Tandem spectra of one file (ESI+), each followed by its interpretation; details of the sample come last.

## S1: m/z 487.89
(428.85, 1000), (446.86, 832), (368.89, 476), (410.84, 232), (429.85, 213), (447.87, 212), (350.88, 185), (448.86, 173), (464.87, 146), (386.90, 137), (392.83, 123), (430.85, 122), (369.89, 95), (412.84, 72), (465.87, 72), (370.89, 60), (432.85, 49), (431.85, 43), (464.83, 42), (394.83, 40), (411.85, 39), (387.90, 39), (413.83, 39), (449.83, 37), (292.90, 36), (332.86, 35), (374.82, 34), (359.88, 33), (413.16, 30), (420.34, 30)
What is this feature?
Likely inorganic or metal-containing ion. A better scan would help confirm this. RT 18 s.

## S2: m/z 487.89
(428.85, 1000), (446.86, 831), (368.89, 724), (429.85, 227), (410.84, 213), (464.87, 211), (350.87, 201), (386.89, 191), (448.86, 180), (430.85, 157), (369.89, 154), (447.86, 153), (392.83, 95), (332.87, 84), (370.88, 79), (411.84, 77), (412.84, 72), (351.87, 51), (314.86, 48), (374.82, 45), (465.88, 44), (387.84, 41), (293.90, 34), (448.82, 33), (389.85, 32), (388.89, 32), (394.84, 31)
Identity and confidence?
Likely inorganic or metal-containing ion. A better scan would help confirm this. RT 172 s.

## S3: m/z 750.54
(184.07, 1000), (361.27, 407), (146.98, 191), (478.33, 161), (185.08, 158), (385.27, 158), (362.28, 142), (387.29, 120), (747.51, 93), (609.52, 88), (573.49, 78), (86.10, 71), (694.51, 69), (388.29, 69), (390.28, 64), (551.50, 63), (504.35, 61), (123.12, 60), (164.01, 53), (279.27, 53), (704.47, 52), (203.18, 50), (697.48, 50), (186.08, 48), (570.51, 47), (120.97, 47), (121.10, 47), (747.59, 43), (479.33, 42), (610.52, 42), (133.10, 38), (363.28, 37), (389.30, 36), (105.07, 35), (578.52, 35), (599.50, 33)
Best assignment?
Best ion formula, uncertain: C43H77NO7P+. Likely class: Glycerophospholipids. A better scan would help confirm this. RT 481 s.

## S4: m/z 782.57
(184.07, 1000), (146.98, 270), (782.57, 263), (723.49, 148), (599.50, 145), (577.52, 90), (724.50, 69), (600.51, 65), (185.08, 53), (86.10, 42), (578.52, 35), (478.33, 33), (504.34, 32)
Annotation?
Ion formula C42H82NNaO8P+; adduct and structure open. Likely class: Glycerophospholipids. A better scan would help confirm this. RT 449 s.

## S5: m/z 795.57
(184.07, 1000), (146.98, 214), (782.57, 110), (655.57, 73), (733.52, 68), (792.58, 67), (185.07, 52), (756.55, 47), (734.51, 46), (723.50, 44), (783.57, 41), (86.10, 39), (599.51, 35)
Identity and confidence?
Best ion formula, uncertain: C45H81NO8P+. RT 516 s.

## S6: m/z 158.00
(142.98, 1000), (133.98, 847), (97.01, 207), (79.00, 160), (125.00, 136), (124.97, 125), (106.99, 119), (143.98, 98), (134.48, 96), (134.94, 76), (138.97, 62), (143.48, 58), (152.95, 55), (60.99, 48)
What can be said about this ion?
Likely inorganic or metal-containing ion. A better scan would help confirm this. RT 235 s.

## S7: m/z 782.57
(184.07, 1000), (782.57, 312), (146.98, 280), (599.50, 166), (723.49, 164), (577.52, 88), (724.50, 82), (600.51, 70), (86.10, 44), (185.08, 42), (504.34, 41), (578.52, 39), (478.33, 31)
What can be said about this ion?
Ion formula C42H82NNaO8P+; adduct and structure open. A better scan would help confirm this. RT 472 s.

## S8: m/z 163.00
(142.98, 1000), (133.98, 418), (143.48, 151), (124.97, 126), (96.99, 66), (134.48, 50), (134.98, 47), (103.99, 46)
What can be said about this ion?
Likely inorganic or metal-containing ion. A better scan would help confirm this. RT 147 s.

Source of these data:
Organism: Mus musculus
Mass spectrometer: impact
Preparation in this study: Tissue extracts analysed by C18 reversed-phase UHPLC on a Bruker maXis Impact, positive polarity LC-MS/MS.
This injection: treatment: GBS colonization; material: cervix; method: C18 RP-UHPLC positive maXis Impact
